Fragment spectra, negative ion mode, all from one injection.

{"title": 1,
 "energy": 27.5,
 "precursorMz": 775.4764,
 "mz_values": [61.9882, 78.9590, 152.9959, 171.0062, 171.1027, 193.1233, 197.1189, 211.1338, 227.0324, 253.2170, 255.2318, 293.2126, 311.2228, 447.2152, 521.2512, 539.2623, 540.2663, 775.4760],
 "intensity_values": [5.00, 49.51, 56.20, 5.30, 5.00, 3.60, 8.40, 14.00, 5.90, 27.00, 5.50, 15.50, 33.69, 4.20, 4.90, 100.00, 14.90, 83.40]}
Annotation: Main product ions: 311.2228 C18H31O4-, 293.2126 C18H29O3-, 211.1338 C12H19O3-, 197.1189 C11H17O3-, 152.9959 C3H6O5P-, 78.9590 O3P-. The ion is C40H72O12P-. Likely class: Glycerophospholipids.

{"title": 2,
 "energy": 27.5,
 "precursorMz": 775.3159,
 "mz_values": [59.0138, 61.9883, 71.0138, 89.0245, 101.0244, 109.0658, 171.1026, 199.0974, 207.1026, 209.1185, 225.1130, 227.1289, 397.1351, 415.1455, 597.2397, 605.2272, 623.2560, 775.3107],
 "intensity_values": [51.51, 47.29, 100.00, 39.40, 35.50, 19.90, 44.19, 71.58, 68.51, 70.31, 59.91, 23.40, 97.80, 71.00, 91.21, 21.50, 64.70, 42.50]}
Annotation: By mass alone: 109.0658 C7H9O-, 101.0244 C4H5O3-, 89.0245 C3H5O3-, 71.0138 C3H3O2-, 59.0138 C2H3O2-. Commonly read as 89.0245 (lactate), though other structures fit.

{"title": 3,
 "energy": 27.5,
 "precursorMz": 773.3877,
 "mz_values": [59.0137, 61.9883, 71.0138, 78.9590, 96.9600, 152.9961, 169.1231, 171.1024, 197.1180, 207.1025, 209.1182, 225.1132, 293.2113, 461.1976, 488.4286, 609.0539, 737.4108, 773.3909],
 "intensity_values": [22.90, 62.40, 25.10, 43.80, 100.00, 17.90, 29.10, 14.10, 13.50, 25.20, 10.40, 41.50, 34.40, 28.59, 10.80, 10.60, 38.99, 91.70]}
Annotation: By mass alone: 71.0138 C3H3O2-, 59.0137 C2H3O2-.

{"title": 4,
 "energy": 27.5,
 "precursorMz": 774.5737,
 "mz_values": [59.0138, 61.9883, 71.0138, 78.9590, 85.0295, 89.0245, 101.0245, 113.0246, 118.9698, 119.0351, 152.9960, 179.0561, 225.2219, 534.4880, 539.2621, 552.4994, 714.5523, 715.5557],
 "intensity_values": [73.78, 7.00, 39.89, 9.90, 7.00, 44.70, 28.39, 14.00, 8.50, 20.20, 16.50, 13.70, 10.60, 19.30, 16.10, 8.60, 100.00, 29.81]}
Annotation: The ion is C42H80NO11-. Likely class: Sphingolipids.

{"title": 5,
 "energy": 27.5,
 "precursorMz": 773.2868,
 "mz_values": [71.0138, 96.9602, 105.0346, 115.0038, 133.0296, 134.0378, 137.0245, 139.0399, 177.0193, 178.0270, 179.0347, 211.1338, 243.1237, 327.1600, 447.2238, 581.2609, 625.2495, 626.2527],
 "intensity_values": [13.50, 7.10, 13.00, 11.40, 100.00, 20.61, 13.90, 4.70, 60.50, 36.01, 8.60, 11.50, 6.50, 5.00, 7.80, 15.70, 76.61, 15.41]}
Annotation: Tentative composition C35H49O19-.

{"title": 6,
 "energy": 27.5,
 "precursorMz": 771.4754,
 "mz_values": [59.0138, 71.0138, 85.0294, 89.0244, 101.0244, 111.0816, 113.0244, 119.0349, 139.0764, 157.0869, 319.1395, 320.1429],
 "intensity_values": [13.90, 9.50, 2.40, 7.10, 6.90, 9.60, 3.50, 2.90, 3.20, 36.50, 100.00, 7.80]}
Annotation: By mass alone: 111.0816 C7H11O-, 101.0244 C4H5O3-, 89.0244 C3H5O3-, 71.0138 C3H3O2-, 59.0138 C2H3O2-.

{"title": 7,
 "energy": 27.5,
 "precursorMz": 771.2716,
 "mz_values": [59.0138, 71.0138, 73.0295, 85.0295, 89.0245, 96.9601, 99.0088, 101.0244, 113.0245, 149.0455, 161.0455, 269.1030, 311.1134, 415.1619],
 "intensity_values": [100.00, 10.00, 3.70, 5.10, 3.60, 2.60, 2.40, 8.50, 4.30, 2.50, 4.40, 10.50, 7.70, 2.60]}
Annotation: Peaks explained: 269.1030 C13H17O6-, 71.0138 C3H3O2-, 59.0138 C2H3O2-. C35H47O19-; most likely C34H46O17 as [M+HCOO]-. No structure assigned.

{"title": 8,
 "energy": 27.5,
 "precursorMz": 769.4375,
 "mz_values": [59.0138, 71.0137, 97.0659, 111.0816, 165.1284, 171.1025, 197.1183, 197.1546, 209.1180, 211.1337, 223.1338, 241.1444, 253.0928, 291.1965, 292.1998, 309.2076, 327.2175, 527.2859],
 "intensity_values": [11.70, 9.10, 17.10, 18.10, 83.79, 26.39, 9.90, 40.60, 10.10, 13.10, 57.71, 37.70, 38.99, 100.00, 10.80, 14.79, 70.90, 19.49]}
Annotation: Assigned ions: 291.1965 C18H27O3-, 253.0928 C9H17O8-, 241.1444 C13H21O4-, 223.1338 C13H19O3-, 197.1546 C12H21O2-, 165.1284 C11H17O-. Tentatively the lipid MGDG 31:5;O4 (C40H66O14, [M-H]-).

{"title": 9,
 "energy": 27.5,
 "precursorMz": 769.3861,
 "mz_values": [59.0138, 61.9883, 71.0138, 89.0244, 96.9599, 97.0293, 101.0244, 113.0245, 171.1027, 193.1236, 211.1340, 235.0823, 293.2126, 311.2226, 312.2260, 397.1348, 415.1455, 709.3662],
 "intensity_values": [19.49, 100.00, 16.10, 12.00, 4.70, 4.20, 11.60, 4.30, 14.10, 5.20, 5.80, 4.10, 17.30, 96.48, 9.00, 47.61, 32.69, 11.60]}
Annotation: Precursor loses C2H4O2 to 709.3662. By mass alone: 101.0244 C4H5O3-, 89.0244 C3H5O3-, 71.0138 C3H3O2-, 59.0138 C2H3O2-.

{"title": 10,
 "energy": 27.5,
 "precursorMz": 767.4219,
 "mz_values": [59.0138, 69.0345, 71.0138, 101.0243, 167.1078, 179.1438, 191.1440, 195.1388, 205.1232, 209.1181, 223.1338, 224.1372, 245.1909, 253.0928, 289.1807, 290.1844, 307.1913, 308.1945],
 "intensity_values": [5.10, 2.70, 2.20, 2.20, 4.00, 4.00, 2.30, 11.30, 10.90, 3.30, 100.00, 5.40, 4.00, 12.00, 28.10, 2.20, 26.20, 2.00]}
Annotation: C40H63O14-; most likely C40H64O14 as [M-H]-. No structure assigned.

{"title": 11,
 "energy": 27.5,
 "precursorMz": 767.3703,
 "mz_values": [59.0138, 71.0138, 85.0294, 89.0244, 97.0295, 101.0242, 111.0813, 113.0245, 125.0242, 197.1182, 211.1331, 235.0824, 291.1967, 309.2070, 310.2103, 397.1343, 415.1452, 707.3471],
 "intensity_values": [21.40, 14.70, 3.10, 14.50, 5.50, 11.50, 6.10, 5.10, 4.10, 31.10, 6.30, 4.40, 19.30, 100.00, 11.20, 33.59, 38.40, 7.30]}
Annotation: Fragments: 291.1967 C18H27O3-, 197.1182 C11H17O3-, 71.0138 C3H3O2-, 59.0138 C2H3O2-. Tentative composition C35H59O18-.

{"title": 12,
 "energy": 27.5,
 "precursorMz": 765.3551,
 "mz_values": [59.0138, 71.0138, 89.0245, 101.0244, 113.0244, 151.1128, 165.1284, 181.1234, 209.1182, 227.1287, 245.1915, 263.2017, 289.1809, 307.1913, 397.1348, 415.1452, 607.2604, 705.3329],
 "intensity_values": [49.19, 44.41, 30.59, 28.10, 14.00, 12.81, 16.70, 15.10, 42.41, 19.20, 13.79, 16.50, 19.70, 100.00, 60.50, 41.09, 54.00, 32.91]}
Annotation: Tentative composition C35H57O18-.

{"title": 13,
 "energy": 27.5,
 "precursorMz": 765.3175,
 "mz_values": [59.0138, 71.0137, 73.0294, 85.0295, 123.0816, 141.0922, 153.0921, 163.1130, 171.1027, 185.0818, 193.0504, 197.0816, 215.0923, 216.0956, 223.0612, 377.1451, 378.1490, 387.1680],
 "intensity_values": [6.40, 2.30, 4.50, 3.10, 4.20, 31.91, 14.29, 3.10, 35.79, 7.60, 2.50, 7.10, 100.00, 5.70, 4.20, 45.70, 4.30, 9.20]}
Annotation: By mass alone: 141.0922 C8H13O2-, 59.0138 C2H3O2-.

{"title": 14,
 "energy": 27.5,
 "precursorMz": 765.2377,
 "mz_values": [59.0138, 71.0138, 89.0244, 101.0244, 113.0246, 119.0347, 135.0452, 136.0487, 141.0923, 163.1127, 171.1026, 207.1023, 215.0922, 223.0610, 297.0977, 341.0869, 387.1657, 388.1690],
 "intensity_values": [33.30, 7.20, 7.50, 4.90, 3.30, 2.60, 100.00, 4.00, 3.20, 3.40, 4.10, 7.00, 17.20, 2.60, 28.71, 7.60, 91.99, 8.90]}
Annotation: By mass alone: 89.0244 C3H5O3-, 71.0138 C3H3O2-, 59.0138 C2H3O2-.

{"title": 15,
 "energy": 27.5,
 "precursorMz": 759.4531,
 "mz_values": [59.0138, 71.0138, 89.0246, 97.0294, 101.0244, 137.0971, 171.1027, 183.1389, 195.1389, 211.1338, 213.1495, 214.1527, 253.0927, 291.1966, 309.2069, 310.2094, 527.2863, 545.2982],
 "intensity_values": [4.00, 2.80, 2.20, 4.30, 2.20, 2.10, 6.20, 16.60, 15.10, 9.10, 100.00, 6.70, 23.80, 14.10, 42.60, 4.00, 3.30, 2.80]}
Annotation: Tentative composition C39H67O14-.

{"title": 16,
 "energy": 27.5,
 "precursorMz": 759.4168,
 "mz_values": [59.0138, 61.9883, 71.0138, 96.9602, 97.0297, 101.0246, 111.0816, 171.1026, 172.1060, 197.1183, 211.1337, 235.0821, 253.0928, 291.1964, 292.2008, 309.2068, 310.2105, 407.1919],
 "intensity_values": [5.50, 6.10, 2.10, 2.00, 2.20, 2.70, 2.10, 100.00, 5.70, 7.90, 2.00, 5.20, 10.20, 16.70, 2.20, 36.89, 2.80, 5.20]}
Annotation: Tentative composition C38H63O15-.

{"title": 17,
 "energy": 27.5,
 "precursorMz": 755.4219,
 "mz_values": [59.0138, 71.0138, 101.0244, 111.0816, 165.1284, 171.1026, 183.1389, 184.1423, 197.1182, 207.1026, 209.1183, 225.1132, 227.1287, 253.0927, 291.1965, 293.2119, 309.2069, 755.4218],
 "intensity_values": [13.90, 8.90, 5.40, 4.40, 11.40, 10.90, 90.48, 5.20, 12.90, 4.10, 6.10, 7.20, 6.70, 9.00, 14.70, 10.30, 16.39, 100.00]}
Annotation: Tentative composition C39H63O14-.

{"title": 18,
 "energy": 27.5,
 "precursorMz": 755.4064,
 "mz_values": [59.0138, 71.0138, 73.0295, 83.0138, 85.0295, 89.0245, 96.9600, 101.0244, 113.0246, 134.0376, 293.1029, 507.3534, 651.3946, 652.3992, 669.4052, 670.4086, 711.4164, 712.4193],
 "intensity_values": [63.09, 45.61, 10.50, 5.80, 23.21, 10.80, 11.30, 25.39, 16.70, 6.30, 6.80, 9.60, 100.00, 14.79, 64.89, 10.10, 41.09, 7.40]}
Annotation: C35H63O17-; most likely C35H64O17 as [M-H]-. No structure assigned.

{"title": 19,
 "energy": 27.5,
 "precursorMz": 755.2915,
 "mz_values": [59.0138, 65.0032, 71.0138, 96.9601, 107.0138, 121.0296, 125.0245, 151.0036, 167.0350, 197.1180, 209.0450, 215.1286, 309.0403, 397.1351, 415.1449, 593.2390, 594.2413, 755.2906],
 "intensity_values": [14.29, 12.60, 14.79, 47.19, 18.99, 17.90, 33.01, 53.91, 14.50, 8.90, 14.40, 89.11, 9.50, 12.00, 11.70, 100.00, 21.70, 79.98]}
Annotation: Precursor loses C6H10O5 to 593.2390. By mass alone: 125.0245 C6H5O3-, 71.0138 C3H3O2-, 59.0138 C2H3O2-.

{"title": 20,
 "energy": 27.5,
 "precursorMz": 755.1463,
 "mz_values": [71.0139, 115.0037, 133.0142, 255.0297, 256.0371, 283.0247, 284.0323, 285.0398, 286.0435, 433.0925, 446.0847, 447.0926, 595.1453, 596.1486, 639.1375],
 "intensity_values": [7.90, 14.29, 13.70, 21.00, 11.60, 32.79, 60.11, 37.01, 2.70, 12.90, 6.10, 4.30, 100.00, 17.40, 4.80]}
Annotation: C35H31O19-; most likely C35H32O19 as [M-H]-. No structure assigned.

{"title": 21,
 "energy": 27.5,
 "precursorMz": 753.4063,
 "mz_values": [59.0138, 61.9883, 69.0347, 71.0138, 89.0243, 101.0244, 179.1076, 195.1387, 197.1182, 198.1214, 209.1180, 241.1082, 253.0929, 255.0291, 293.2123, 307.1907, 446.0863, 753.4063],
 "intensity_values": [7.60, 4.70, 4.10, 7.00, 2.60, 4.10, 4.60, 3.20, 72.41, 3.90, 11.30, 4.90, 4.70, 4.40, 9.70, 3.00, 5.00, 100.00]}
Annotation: Fragment formulas: 293.2123 C18H29O3-, 241.1082 C12H17O5-, 209.1180 C12H17O3-, 197.1182 C11H17O3-, 71.0138 C3H3O2-, 59.0138 C2H3O2-. Tentative composition C39H61O14-.

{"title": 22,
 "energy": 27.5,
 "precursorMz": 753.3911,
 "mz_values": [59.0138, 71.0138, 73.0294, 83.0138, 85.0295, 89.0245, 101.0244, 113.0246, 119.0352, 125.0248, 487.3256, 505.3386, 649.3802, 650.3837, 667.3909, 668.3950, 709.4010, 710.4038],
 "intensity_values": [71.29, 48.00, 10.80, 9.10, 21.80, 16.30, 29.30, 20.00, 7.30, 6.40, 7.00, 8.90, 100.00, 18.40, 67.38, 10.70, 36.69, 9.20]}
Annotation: Assigned ions: 667.3909 C32H59O14-, 113.0246 C5H5O3-, 101.0244 C4H5O3-, 85.0295 C4H5O2-, 71.0138 C3H3O2-, 59.0138 C2H3O2-. C35H61O17-; most likely C35H62O17 as [M-H]-. No structure assigned.

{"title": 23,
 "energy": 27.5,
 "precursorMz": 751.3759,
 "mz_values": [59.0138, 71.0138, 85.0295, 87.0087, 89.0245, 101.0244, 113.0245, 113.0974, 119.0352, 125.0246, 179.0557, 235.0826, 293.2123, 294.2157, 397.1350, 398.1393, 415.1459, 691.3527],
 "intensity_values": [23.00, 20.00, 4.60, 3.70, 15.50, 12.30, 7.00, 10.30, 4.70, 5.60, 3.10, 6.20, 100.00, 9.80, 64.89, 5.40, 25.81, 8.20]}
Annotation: By mass alone: 113.0974 C7H13O-, 101.0244 C4H5O3-, 89.0245 C3H5O3-, 71.0138 C3H3O2-, 59.0138 C2H3O2-. Commonly read as 89.0245 (lactate), though other structures fit.

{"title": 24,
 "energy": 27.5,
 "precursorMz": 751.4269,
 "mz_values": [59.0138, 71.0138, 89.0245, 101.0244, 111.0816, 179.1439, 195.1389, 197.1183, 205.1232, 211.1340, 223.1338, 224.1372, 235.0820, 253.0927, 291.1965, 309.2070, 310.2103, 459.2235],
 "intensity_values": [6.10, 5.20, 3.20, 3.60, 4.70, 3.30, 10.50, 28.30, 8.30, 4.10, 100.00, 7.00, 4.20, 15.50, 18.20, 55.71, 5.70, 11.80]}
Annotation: By mass alone: 71.0138 C3H3O2-, 59.0138 C2H3O2-.

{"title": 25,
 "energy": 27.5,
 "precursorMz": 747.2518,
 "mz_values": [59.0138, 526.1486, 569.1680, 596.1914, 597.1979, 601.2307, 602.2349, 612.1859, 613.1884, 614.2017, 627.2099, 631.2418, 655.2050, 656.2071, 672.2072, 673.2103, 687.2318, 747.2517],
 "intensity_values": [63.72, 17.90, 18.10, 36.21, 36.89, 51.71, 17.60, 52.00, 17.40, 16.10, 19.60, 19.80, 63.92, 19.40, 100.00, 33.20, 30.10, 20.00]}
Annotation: Precursor loses C2H4O2 to 687.2318. By mass alone: 59.0138 C2H3O2-.

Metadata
Study organism: Boehmeria nivea
Mass spectrometer: Q Exactive
Data set: Reference metabolome of Boehmeria nivea, several tissues, redundant spectra removed
